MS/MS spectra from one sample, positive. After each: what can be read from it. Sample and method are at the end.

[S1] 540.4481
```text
Mz=89.062; rel_int=73
Mz=95.084; rel_int=31
Mz=103.040; rel_int=69; id=C4H7O3+
Mz=103.075; rel_int=55; id=C5H11O2+
Mz=113.136; rel_int=31
Mz=124.086; rel_int=38
Mz=131.020; rel_int=40
Mz=133.067; rel_int=31; id=C9H9O+
Mz=133.090; rel_int=214
Mz=134.095; rel_int=47
Mz=161.139; rel_int=31
Mz=167.111; rel_int=35
Mz=177.112; rel_int=162
Mz=211.138; rel_int=35
Mz=221.139; rel_int=51
Mz=227.132; rel_int=73
Mz=255.212; rel_int=35; id=C19H27+
Mz=271.267; rel_int=34; id=C17H35O2+
Mz=283.173; rel_int=43
Mz=297.254; rel_int=34
Mz=323.232; rel_int=31
Mz=327.205; rel_int=57; id=C14H31O8+
Mz=329.310; rel_int=32
Mz=421.356; rel_int=47; id=C23H49O6+ loss of C5H13NO2
Mz=423.248; rel_int=31
Mz=463.344; rel_int=52
Mz=521.326; rel_int=31
Mz=521.373; rel_int=45
Mz=523.423; rel_int=366; id=C28H59O8+ loss of NH3
Mz=524.426; rel_int=136
Mz=525.428; rel_int=57
Mz=526.429; rel_int=32
Mz=530.354; rel_int=39
Mz=534.882; rel_int=56
Mz=538.425; rel_int=47
Mz=540.448; rel_int=999; id=C28H62NO8+ precursor
```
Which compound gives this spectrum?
Ion formula probably C28H62NO8+. tR 6.9 min.

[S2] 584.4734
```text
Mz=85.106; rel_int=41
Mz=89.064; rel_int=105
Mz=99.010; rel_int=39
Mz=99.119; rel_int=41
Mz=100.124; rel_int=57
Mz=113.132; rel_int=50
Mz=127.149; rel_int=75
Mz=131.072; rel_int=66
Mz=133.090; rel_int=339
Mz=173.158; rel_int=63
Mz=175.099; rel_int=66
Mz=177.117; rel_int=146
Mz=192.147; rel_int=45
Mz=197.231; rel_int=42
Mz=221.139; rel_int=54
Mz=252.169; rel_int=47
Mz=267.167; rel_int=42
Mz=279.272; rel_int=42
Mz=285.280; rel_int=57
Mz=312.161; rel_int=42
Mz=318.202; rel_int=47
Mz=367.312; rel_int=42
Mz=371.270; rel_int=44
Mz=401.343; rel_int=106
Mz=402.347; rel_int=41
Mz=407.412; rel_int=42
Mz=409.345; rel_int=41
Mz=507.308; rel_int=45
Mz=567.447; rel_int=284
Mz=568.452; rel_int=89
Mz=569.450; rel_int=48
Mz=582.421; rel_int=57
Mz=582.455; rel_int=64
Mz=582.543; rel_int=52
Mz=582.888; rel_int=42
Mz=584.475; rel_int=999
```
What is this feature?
Ion formula probably C30H66NO9+. A better scan would help confirm this. tR 6.9 min.

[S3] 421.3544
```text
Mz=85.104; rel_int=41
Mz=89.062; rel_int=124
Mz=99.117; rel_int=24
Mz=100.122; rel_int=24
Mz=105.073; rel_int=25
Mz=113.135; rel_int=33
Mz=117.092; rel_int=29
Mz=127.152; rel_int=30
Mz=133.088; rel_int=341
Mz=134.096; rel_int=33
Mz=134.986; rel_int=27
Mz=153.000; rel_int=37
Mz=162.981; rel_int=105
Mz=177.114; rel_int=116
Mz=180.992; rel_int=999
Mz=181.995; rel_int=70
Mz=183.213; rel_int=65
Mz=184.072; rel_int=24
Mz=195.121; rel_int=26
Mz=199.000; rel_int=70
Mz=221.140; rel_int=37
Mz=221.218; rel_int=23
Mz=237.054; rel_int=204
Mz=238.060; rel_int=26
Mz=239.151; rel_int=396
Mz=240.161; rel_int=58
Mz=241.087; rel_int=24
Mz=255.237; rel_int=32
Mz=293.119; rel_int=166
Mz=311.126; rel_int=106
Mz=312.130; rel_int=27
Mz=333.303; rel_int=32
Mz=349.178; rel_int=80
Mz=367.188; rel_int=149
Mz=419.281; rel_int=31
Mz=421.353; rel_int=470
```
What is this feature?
C23H49O6+; most likely C23H48O6 as [M+H]+. No structure assigned. Much of the strong signal is not assigned to this ion. tR 7.0 min.

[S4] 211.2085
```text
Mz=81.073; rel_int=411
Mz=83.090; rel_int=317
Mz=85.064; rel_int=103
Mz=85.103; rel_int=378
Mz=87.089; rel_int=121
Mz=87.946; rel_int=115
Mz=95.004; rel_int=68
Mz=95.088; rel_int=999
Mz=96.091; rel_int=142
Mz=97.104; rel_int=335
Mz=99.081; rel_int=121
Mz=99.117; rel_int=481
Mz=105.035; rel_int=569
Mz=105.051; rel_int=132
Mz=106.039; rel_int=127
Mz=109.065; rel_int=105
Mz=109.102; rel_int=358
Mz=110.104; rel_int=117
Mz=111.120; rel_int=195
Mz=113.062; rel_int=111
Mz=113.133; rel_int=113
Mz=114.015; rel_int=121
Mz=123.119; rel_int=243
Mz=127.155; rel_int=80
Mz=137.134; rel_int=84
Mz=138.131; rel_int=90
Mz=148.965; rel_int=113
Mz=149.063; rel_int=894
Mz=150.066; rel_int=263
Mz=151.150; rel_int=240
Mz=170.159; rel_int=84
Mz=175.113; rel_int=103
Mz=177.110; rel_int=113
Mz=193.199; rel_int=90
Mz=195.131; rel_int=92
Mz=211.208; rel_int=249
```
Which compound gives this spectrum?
Ion formula C14H27O+; adduct and structure open. A better scan would help confirm this. Much of the strong signal is not assigned to this ion. tR 7.0 min.

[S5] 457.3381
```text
Mz=95.086; rel_int=348; id=C7H11+
Mz=107.087; rel_int=318; id=C8H11+
Mz=109.068; rel_int=244
Mz=109.101; rel_int=368; id=C8H13+
Mz=123.120; rel_int=363
Mz=135.046; rel_int=999; id=C8H7O2+
Mz=135.120; rel_int=536
Mz=147.117; rel_int=253; id=C11H15+
Mz=149.134; rel_int=288; id=C11H17+
Mz=153.057; rel_int=495; id=C8H9O3+
Mz=163.153; rel_int=335
Mz=165.092; rel_int=251; id=C10H13O2+
Mz=169.102; rel_int=247; id=C13H13+
Mz=177.114; rel_int=223
Mz=178.170; rel_int=234
Mz=189.167; rel_int=216; id=C14H21+
Mz=211.210; rel_int=324; id=C14H27O+
Mz=217.200; rel_int=251
Mz=227.185; rel_int=264
Mz=229.214; rel_int=221
Mz=247.242; rel_int=288; id=C18H31+
Mz=253.165; rel_int=247
Mz=257.190; rel_int=227; id=C18H25O+
Mz=275.272; rel_int=275
Mz=276.279; rel_int=236
Mz=287.270; rel_int=288
Mz=305.288; rel_int=497; id=C21H37O+ loss of C8H8O3
Mz=345.240; rel_int=231
Mz=383.335; rel_int=342; id=C27H43O+ loss of C2H2O3
Mz=395.331; rel_int=567; id=C28H43O+ loss of CH2O3
Mz=396.336; rel_int=277
Mz=411.326; rel_int=329; id=C28H43O2+ loss of CH2O2
Mz=429.335; rel_int=789
Mz=439.322; rel_int=569; id=C29H43O3+ loss of H2O
Mz=441.340; rel_int=266
Mz=455.341; rel_int=534
```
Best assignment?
Ion formula probably C29H45O4+. This spectrum alone may not be enough to confirm it. tR 7.0 min.

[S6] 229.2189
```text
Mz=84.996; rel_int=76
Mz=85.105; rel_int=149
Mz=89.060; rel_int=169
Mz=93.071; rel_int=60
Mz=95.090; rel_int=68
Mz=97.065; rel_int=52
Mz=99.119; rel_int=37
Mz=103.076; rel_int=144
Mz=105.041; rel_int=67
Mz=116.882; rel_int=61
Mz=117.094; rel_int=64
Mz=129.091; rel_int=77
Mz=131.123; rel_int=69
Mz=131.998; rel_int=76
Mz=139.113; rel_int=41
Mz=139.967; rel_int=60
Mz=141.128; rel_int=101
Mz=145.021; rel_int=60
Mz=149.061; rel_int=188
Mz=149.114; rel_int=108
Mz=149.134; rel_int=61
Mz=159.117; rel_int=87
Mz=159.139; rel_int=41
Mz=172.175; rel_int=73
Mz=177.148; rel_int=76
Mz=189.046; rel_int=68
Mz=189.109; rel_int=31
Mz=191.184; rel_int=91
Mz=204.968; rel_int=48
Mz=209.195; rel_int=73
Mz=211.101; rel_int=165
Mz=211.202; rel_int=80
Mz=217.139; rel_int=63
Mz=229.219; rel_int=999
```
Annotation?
Ion formula C14H29O2+; adduct and structure open. A better scan would help confirm this. tR 7.1 min.

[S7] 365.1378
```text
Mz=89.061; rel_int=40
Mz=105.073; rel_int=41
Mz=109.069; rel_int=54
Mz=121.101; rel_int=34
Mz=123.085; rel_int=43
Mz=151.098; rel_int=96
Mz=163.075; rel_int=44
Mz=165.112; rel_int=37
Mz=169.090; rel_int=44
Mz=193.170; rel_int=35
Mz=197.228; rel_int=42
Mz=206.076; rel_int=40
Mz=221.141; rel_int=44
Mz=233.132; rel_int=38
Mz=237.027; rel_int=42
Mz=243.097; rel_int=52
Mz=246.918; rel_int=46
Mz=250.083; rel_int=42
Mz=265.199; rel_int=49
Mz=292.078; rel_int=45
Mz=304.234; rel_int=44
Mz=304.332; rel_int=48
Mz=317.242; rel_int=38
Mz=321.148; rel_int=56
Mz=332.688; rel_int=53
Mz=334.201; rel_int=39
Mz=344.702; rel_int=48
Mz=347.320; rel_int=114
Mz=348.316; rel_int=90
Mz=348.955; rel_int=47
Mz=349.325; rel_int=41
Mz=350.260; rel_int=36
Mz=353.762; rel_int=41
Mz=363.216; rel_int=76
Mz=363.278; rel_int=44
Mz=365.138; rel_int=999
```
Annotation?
Ion formula C20H22NaO5+; adduct and structure open. This ion alone may not settle the call. tR 7.1 min.

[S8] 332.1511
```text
Mz=81.075; rel_int=33
Mz=83.090; rel_int=37
Mz=85.102; rel_int=68; id=C6H13+
Mz=95.090; rel_int=39
Mz=105.037; rel_int=78
Mz=109.105; rel_int=41
Mz=111.122; rel_int=29
Mz=125.135; rel_int=39
Mz=133.092; rel_int=45
Mz=136.120; rel_int=28
Mz=138.138; rel_int=32
Mz=149.062; rel_int=999; id=C9H9O2+ loss of C9H13NO3
Mz=150.067; rel_int=224
Mz=151.069; rel_int=78
Mz=151.101; rel_int=106
Mz=151.147; rel_int=41
Mz=173.102; rel_int=39
Mz=201.088; rel_int=35
Mz=201.759; rel_int=28
Mz=203.097; rel_int=30
Mz=211.152; rel_int=32
Mz=239.240; rel_int=168
Mz=245.225; rel_int=31
Mz=257.258; rel_int=31
Mz=269.215; rel_int=36
Mz=273.275; rel_int=36
Mz=275.276; rel_int=33
Mz=290.087; rel_int=30
Mz=303.196; rel_int=44
Mz=303.314; rel_int=32
Mz=313.276; rel_int=112
Mz=314.279; rel_int=58
Mz=315.124; rel_int=32
Mz=316.132; rel_int=28
Mz=319.291; rel_int=31
Mz=330.271; rel_int=55
```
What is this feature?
[M+NH4]+ of C18H18O5; best candidate, uncertain: Diethylene glycol dibenzoate, O=C(OCCOCCOC(=O)c1ccccc1)c1ccccc1. Likely class: Benzene and substituted derivatives. tR 7.1 min.
Structure candidates for C18H18O5 [M+NH4]+, most likely first: Diethylene glycol dibenzoate, O=C(OCCOCCOC(=O)c1ccccc1)c1ccccc1 (66%); not listed (34%)

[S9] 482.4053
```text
Mz=85.900; rel_int=95
Mz=88.956; rel_int=98
Mz=89.062; rel_int=359
Mz=90.067; rel_int=114
Mz=114.141; rel_int=86
Mz=133.087; rel_int=308
Mz=149.097; rel_int=92; id=C10H13O+
Mz=157.129; rel_int=95
Mz=173.104; rel_int=92
Mz=177.116; rel_int=96
Mz=189.166; rel_int=95; id=C14H21+
Mz=199.135; rel_int=96; id=C11H19O3+
Mz=221.142; rel_int=104; id=C10H21O5+
Mz=226.186; rel_int=88
Mz=261.226; rel_int=87; id=C18H29O+
Mz=272.290; rel_int=96
Mz=281.245; rel_int=146
Mz=283.178; rel_int=409; id=C12H27O7+ loss of C13H29N
Mz=291.199; rel_int=95
Mz=319.316; rel_int=90
Mz=337.263; rel_int=111; id=C17H37O6+ loss of C8H19NO
Mz=371.733; rel_int=117
Mz=373.218; rel_int=107
Mz=373.706; rel_int=165
Mz=377.334; rel_int=129
Mz=421.353; rel_int=98; id=C23H49O6+ loss of C2H7NO
Mz=436.382; rel_int=94
Mz=447.340; rel_int=139
Mz=465.382; rel_int=999; id=C25H53O7+ loss of NH3
Mz=465.464; rel_int=88
Mz=466.386; rel_int=352
Mz=467.389; rel_int=86
Mz=471.323; rel_int=94
Mz=479.310; rel_int=114
Mz=480.374; rel_int=114
Mz=482.405; rel_int=580; id=C25H56NO7+ precursor
```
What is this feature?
Ion formula probably C25H56NO7+. A better scan would help confirm this. tR 7.2 min.
Structure candidates for C25H52O7 [M+NH4]+, most likely first: CCCCCCCCCCCCCOCCOCCOCCOCCOCCOCCO (18%); CC(C)CCCCCCCCCCOCCOCCOCCOCCOCCOCCO (8%); not listed (74%)

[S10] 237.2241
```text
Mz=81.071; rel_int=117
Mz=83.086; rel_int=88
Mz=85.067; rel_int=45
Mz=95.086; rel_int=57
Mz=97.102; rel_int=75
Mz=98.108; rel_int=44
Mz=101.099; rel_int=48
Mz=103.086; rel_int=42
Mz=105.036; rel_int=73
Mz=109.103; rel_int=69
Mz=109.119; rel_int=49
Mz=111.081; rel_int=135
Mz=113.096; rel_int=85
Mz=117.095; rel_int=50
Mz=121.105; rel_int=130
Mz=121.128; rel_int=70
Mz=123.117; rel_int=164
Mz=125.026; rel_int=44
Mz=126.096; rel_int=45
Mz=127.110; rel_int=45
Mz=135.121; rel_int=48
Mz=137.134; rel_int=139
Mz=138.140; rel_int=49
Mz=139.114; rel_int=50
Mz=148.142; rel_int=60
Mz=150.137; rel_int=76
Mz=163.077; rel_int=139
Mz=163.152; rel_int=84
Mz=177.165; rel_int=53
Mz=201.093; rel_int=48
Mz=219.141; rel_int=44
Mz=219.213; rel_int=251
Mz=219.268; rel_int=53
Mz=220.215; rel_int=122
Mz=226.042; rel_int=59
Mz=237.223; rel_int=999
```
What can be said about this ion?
Ion formula C16H29O+; adduct and structure open. tR 7.2 min.

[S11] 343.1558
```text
Mz=83.088; rel_int=58
Mz=95.087; rel_int=66; id=C7H11+
Mz=99.079; rel_int=61
Mz=103.128; rel_int=53
Mz=105.036; rel_int=347; id=C7H5O+
Mz=106.039; rel_int=55
Mz=109.074; rel_int=47
Mz=113.102; rel_int=48
Mz=121.106; rel_int=94
Mz=123.087; rel_int=70
Mz=123.120; rel_int=48
Mz=125.137; rel_int=56
Mz=125.160; rel_int=47
Mz=136.122; rel_int=60
Mz=147.118; rel_int=50; id=C11H15+ loss of C9H8O5
Mz=153.173; rel_int=59
Mz=156.109; rel_int=55
Mz=163.078; rel_int=999; id=C10H11O2+ loss of C10H12O3
Mz=164.082; rel_int=153
Mz=203.128; rel_int=46
Mz=205.199; rel_int=50
Mz=221.227; rel_int=62
Mz=222.120; rel_int=46
Mz=231.179; rel_int=48
Mz=237.219; rel_int=47
Mz=239.241; rel_int=50
Mz=250.231; rel_int=48
Mz=254.168; rel_int=72
Mz=302.214; rel_int=52
Mz=322.172; rel_int=72
Mz=322.689; rel_int=51
Mz=323.747; rel_int=57
Mz=325.270; rel_int=75
Mz=327.293; rel_int=47
Mz=328.748; rel_int=62
Mz=341.222; rel_int=104
```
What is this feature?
[M+H]+ of C20H22O5; best candidate, uncertain: Di(propylene glycol) dibenzoate, CC(COCC(C)OC(=O)c1ccccc1)OC(=O)c1ccccc1. tR 7.2 min.
Structure candidates for C20H22O5 [M+H]+, most likely first: Di(propylene glycol) dibenzoate, CC(COCC(C)OC(=O)c1ccccc1)OC(=O)c1ccccc1 (54%); 2-(2-benzoyloxypropoxy)propyl benzoate, CC(COC(=O)c1ccccc1)OCC(C)OC(=O)c1ccccc1 (7%); 3-(3-benzoyloxypropoxy)propyl benzoate, O=C(OCCCOCCCOC(=O)c1ccccc1)c1ccccc1 (7%); not listed (32%)

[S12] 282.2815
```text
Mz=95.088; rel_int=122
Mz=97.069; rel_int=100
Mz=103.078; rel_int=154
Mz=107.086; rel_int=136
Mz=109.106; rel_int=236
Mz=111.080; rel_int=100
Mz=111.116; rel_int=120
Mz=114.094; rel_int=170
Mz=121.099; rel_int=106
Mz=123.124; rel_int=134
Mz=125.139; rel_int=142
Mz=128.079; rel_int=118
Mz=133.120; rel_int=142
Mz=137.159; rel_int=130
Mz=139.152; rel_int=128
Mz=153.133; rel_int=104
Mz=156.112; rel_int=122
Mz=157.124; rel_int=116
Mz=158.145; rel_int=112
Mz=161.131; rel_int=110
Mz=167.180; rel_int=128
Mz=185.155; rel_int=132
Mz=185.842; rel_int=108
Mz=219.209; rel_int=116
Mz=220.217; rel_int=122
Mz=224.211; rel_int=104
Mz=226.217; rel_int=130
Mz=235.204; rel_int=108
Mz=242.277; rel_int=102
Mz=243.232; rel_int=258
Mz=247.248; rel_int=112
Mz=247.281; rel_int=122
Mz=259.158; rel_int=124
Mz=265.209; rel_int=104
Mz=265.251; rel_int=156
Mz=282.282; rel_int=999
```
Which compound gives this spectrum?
Ion formula probably C18H36NO+. Much of the strong signal is not assigned to this ion. tR 7.3 min.

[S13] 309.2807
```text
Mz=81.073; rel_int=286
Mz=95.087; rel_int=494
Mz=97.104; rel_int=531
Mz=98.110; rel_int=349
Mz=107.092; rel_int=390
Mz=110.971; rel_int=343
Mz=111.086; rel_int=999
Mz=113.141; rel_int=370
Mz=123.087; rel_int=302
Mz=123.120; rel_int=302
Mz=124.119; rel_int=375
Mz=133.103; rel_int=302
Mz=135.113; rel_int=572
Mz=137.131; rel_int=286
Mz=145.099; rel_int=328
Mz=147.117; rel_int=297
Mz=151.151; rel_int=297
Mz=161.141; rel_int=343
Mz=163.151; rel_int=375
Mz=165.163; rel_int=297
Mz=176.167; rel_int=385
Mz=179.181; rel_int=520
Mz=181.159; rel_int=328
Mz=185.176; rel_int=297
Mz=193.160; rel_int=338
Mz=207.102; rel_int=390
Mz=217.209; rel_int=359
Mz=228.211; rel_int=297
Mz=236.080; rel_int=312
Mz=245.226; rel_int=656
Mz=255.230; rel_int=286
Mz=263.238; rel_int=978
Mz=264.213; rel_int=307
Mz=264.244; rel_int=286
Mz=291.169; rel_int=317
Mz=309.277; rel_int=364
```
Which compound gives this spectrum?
Ion formula C20H37O2+; adduct and structure open. Much of the strong signal is not assigned to this ion. tR 7.3 min.

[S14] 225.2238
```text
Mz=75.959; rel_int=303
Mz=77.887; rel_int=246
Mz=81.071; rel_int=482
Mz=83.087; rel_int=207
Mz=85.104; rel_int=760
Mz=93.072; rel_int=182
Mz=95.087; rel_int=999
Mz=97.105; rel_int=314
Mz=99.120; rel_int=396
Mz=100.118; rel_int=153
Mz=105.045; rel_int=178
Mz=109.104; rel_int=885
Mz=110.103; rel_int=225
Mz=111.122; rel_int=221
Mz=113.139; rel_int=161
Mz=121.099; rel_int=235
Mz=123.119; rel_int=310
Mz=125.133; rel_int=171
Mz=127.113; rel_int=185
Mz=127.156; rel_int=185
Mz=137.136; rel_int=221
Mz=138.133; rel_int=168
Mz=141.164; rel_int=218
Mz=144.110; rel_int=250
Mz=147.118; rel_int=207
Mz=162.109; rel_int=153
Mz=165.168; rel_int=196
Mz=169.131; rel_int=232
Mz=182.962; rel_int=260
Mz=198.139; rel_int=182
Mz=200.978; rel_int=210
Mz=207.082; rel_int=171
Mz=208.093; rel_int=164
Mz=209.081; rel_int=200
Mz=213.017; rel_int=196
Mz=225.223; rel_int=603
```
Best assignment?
Ion formula C15H29O+; adduct and structure open. A better scan would help confirm this. Much of the strong signal is not assigned to this ion. tR 7.3 min.

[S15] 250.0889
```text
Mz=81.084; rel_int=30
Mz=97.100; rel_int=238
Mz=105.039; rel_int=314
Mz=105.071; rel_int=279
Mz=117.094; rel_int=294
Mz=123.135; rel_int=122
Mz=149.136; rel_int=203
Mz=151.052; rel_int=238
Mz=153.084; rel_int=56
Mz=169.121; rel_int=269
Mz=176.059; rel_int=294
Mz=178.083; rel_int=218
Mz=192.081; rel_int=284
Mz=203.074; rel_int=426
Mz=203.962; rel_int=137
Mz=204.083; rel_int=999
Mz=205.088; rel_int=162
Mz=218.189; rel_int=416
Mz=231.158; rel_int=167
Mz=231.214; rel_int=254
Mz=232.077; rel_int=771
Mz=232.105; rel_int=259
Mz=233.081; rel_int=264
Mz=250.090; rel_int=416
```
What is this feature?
C16H12NO2+; most likely C16H11NO2 as [M+H]+. No structure assigned. tR 7.3 min.

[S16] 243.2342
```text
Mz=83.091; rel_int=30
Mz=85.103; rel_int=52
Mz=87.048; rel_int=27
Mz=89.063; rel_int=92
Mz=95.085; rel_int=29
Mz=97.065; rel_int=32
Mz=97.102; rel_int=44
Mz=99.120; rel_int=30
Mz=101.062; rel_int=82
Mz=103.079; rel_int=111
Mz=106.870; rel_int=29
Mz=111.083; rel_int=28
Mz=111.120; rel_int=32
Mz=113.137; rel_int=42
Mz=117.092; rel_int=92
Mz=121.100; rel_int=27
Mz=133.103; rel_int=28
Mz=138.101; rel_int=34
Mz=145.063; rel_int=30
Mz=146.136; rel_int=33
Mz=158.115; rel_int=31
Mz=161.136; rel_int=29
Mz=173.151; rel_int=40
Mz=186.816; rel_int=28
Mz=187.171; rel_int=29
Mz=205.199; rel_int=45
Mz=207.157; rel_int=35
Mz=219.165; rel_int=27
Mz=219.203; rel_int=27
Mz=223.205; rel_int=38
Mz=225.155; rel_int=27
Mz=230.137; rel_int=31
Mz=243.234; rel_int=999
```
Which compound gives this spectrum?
C15H31O2+; most likely C15H30O2 as [M+H]+. No structure assigned. tR 7.4 min.

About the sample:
Organism or sample type: Homo sapiens
Acquired on: maXis
Study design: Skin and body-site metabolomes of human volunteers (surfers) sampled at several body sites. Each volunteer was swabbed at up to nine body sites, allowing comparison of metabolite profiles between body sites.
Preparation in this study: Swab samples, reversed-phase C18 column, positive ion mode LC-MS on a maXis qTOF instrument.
Material: skin swab, chest
Method: C18 column, positive mode, maXis
Title: Surferbiome Morocco
Tags: surferbiome, americangut
